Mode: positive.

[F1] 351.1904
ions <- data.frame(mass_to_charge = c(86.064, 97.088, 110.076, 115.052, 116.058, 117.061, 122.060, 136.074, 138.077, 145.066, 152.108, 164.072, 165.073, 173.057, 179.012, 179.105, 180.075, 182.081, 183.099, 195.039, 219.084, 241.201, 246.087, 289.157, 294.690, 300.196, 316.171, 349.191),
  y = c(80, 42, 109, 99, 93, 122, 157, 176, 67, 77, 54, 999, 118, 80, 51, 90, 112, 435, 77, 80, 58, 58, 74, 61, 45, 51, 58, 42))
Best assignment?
Best ion formula, uncertain: C18H27N2O5+. Retention 166 s.

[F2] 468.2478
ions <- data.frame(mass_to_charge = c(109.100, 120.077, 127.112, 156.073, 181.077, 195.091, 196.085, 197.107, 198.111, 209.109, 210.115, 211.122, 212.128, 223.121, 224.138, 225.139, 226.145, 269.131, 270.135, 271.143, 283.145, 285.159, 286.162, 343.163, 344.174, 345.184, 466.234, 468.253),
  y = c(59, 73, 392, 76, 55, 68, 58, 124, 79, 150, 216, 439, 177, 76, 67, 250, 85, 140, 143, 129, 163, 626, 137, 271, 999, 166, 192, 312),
  ann = c("C8H13+", NA, "C8H15O+", NA, NA, "C13H11N2+", "C12H10N3+", "C13H13N2+", "C10H16NO3+", NA, NA, "C14H15N2+", "C14H16N2+•", "C15H15N2+", "C11H18N3O2+", NA, NA, NA, "C16H18N2O2+•", "C16H19N2O2+", NA, "C17H21N2O2+", NA, "C19H23N2O4+", "C24H24O2+•", "C24H25O2+", NA, NA))
Best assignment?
Best ion formula, uncertain: C26H34N3O5+. May be an in-source fragment. Confidence 0.61. Retention 166 s.

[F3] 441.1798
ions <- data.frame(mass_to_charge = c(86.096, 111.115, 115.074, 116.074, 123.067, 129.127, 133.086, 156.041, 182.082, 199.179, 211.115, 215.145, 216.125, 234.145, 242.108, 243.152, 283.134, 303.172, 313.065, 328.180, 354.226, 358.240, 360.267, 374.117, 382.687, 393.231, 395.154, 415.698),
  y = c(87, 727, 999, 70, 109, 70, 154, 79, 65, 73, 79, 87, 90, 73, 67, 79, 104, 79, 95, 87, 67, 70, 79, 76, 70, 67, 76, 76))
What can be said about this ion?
Small ions: 133.086 C6H13O3+, 129.127 C8H17O+, 86.096 C5H12N+. Formula: undetermined. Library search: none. Retention 168 s.

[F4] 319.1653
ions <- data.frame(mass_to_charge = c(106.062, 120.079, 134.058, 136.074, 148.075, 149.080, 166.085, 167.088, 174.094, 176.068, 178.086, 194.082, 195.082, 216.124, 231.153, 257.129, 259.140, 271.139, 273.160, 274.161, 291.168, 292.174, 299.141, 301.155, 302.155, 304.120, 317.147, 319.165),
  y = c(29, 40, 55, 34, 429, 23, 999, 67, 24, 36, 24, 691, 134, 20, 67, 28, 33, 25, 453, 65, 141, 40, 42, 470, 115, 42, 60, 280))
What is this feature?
Composition C17H23N2O4+; not identified further. A better scan would help confirm this. Retention 169 s.

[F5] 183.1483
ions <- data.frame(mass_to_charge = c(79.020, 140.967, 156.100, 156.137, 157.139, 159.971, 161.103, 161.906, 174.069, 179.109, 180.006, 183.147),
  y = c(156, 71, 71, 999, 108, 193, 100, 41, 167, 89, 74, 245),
  ann = c(NA, NA, NA, "C9H18NO+", NA, NA, NA, NA, NA, NA, NA, "C10H19N2O+ (precursor)"))
What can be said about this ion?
Likely formula C10H18N2O ([M+H]+, ion C10H19N2O+). A better scan would help confirm this. Confidence 0.75. Retention 169 s.

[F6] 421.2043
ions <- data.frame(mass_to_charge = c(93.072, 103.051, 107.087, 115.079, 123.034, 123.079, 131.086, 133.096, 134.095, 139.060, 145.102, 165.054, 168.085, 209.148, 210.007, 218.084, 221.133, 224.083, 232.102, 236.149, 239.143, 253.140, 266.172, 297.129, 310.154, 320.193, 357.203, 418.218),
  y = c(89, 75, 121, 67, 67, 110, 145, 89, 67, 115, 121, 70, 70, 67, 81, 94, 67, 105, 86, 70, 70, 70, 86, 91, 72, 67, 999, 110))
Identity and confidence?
Small ions: 134.095 C9H12N+, 133.096 C5H13N2O2+. Formula: undetermined. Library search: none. Retention 169 s.

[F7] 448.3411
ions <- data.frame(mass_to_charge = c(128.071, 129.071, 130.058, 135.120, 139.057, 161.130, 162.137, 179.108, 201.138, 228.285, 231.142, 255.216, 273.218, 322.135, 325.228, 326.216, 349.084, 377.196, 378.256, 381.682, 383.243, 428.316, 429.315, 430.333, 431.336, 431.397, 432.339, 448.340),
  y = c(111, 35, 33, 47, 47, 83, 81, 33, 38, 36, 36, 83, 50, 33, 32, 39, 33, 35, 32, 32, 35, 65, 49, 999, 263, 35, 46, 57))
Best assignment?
Best ion formula, uncertain: C27H46NO4+. Retention 172 s.

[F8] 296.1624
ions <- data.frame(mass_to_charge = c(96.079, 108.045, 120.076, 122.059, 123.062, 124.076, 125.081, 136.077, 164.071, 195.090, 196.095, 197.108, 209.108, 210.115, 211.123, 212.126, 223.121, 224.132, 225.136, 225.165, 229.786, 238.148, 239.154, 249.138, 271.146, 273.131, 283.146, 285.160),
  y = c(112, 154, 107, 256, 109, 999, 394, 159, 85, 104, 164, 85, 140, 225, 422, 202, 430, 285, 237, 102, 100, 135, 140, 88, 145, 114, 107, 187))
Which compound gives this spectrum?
Small ions: 124.076 C7H10NO+. Formula: undetermined. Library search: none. Retention 172 s.

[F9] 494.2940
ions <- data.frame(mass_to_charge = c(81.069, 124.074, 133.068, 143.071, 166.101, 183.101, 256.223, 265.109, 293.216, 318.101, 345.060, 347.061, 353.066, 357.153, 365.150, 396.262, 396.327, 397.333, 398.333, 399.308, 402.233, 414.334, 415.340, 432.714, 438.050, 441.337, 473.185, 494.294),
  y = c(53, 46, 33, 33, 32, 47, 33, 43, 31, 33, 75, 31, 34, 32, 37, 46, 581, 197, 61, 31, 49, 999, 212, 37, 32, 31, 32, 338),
  ann = c("C6H9+", NA, NA, NA, NA, "C10H15O3+", NA, "C11H21O5S+", NA, NA, NA, NA, NA, NA, NA, NA, NA, NA, NA, NA, NA, "C27H44NO2+", NA, NA, NA, NA, NA, "C27H44NO5S+ (precursor)"))
Identity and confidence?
Likely formula C27H43NO5S ([M+H]+, ion C27H44NO5S+). Confidence 0.77. Retention 175 s.

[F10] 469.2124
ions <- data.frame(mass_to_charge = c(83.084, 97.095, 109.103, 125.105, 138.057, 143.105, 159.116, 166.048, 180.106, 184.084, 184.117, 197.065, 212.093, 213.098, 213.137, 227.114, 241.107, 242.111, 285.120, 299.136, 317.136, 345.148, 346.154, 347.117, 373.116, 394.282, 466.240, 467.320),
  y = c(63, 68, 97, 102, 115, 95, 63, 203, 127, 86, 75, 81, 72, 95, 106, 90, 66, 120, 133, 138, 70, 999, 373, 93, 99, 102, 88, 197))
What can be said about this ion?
Small ions: 159.116 C12H15+, 83.084 C6H11+. Formula: undetermined. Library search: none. Retention 176 s.

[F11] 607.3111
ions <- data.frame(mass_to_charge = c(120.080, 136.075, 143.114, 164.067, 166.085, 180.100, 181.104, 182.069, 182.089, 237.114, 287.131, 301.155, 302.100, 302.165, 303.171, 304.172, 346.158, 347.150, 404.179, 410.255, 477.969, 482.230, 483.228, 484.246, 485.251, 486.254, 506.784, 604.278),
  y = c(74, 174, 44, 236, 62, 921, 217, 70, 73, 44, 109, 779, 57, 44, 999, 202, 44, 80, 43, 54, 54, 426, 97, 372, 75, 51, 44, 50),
  ann = c("C8H10N+", "C8H10NO+", NA, NA, "C9H12NO2+", "C10H14NO2+", NA, NA, NA, NA, NA, "C20H19N3+•", "C16H16NO5+", NA, "C20H21N3+•", NA, "C14H24N3O7+", NA, "C20H26N3O6+", "C28H32N3+", NA, "C31H32NO4+", NA, "C31H34NO4+", NA, NA, NA, NA))
What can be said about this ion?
Best ion formula, uncertain: C33H43N4O7+. Likely class: Tetrapyrroles and derivatives. Confidence 0.63. Retention 182 s.
Possible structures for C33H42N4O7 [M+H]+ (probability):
- CCC1=C(C)C(Cc2[nH]c(CC34NC(C=C5NC(=O)C(C)C5CC)=C(C)C3(CCC(=O)O)O4)c(CCC(=O)O)c2C)=NC1=O (0.15)
- CCC1=C(C)C(Cc2[nH]c(CC3=C(CCC(=O)O)C(=CO)C(C=C4NC(=O)C(C)C4CC)N3)c(CCC(=O)O)c2C)=NC1=O (0.05)
- C=CC1=C(C)C(Cc2[nH]c(Cc3[nH]c(C=C4NC(=O)C(C)C4CC)c(C)c3CC(O)C(=O)O)c(CCC(=O)O)c2C)NC1=O (0.04)
- something else (0.76)

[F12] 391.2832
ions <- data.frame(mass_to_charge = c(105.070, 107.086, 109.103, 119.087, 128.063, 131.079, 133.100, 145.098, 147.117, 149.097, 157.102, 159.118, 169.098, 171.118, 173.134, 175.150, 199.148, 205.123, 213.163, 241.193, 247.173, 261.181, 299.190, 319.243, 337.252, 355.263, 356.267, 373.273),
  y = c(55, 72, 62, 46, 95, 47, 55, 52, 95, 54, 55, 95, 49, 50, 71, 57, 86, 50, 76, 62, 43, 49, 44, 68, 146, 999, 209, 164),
  ann = c(NA, "C8H11+", NA, NA, NA, NA, "C10H13+", NA, "C11H15+", NA, NA, NA, NA, NA, NA, NA, NA, NA, "C16H21+", "C18H25+", NA, NA, NA, NA, NA, "C24H35O2+", NA, "C24H37O3+"))
Which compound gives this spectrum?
Composition C24H39O4+; not identified further. A better scan would help confirm this. Confidence 0.96. Retention 184 s.
Possible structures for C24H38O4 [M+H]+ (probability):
- Apocholic acid, CC(CCC(=O)O)C1CCC2=C3CCC4CC(O)CCC4(C)C3CC(O)C21C (0.06)
- 3beta,6beta-Dihydroxychol-4-en-24-oic Acid, CC(CCC(=O)O)C1CCC2C3CC(O)C4=CC(O)CCC4(C)C3CCC12C (0.04)
- 3a,7k-chenodeoxy-cholic-acid, CC(CCC(=O)O)C1CCC2C3C(=O)CC4CC(O)CCC4(C)C3CCC12C (0.04)
- something else (0.86)

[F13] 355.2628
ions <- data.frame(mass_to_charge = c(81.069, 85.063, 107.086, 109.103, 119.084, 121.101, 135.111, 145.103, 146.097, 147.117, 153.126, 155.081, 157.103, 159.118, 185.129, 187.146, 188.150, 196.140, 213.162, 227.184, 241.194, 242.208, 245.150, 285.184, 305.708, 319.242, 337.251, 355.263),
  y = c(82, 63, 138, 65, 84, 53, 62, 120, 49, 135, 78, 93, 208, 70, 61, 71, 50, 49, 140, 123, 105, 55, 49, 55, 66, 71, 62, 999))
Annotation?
Precursor loses H2O to 337.251. Small ions: 119.084 C9H11+, 107.086 C8H11+, 81.069 C6H9+. Formula: undetermined. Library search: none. Retention 185 s.

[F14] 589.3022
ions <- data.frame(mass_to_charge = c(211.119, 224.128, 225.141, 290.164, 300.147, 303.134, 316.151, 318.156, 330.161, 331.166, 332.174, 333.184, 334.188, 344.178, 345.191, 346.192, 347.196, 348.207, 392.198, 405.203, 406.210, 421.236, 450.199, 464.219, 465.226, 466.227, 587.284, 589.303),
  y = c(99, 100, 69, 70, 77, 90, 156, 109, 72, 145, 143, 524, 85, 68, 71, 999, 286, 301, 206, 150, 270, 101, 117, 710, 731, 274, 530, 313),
  ann = c(NA, "C12H18NO3+", NA, "C19H20N3+", "C20H18N3+", NA, NA, "C20H20N3O+", NA, "C23H23O2+", "C21H22N3O+", "C23H25O2+", NA, "C15H26N3O6+", "C18H25N4O3+", "C24H26O2+•", NA, "C24H28O2+•", "C28H26NO+", "C26H29O4+", "C24H28N3O3+", NA, "C25H28N3O5+", "C31H30NO3+", NA, NA, NA, "C33H41N4O6+ (precursor)"))
Identity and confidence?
Likely formula C33H40N4O6 ([M+H]+, ion C33H41N4O6+). Likely class: Tetrapyrroles and derivatives. Confidence 0.81. Retention 186 s.
Possible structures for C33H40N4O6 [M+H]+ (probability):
- CC=C1C(=CC2=NC(=Cc3[nH]c(CC4NC(=O)C(CC)=C4C)c(C)c3CCC(=O)O)C(CCC(=O)O)=C2C)NC(=O)C1C (in silico) (0.10)
- something else (0.90)

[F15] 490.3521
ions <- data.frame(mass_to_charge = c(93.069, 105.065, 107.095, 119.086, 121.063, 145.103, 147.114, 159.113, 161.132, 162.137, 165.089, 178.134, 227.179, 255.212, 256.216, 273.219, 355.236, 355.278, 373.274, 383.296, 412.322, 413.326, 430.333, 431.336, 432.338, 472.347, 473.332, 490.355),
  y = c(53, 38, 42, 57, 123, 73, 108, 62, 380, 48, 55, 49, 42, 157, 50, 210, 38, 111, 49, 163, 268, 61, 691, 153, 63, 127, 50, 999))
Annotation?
Small ions: 161.132 C12H17+, 119.086 C9H11+, 105.065 C3H9N2O2+, 93.069 C7H9+. Formula: undetermined. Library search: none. Retention 187 s.

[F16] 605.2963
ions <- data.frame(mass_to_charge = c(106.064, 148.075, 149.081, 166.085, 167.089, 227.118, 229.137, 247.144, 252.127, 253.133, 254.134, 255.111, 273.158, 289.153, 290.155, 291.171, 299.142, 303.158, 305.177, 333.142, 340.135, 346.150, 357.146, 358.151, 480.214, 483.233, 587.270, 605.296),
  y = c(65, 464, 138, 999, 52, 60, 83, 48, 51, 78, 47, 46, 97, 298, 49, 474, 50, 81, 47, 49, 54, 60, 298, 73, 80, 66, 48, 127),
  ann = c("C7H8N+", "C9H10NO+", NA, "C9H12NO2+", NA, NA, NA, NA, NA, NA, "C8H20N3O6+", "C15H15N2O2+", "C16H21N2O2+", "C16H21N2O3+", NA, NA, "C22H19O+", NA, NA, "C17H21N2O5+", NA, NA, "C24H21O3+", NA, "C31H30NO4+", "C28H35O7+", NA, "C33H41N4O7+ (precursor)"))
Annotation?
Likely formula C33H40N4O7 ([M+H]+, ion C33H41N4O7+). Likely class: Tetrapyrroles and derivatives. Confidence 0.82. Retention 190 s.

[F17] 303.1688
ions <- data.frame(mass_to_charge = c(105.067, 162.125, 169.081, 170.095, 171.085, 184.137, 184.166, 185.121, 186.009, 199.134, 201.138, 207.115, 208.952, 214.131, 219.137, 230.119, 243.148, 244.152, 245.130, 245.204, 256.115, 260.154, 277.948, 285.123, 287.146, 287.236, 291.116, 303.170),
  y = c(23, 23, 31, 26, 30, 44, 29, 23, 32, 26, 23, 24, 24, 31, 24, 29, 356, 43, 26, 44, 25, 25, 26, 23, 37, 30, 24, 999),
  ann = c(NA, NA, NA, "C12H12N+", NA, NA, NA, NA, NA, NA, "C13H17N2+", "C16H15+", NA, NA, "C14H19O2+", NA, "C15H19N2O+", NA, NA, NA, NA, NA, NA, NA, NA, NA, NA, "C17H23N2O3+ (precursor)"))
Identity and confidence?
Likely formula C17H22N2O3 ([M+H]+, ion C17H23N2O3+). A better scan would help confirm this. Confidence 0.72. Retention 193 s.

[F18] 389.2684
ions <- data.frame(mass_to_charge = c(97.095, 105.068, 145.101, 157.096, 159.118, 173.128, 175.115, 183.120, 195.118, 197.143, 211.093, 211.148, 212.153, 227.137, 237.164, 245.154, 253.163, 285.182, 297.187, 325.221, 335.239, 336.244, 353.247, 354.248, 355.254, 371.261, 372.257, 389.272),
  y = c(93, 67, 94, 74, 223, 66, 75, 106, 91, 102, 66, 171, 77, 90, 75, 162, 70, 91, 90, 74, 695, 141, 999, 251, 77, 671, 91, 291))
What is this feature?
Composition C24H37O4+; not identified further. A better scan would help confirm this. Retention 196 s.

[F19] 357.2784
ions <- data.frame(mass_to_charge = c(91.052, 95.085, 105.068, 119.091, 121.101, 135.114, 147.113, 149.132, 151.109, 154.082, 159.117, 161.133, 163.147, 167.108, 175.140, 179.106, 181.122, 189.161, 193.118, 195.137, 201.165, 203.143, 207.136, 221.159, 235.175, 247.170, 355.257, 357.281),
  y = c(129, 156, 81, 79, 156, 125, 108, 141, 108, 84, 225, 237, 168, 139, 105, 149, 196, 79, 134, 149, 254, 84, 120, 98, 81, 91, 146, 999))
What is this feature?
Small ions: 163.147 C12H19+, 159.117 C12H15+, 149.132 C11H17+, 121.101 C9H13+, 95.085 C7H11+. Formula: undetermined. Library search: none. Retention 205 s.

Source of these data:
Organism or sample type: Homo sapiens
Acquired on: maXis
This injection: extract: methanol-water (1:1); clinical group: liver cirrhosis; material: feces; method: reverse phase C18, ESI positive, maXis II
Dataset: twin study
Keywords: fecal, NAFLD, twins
Repository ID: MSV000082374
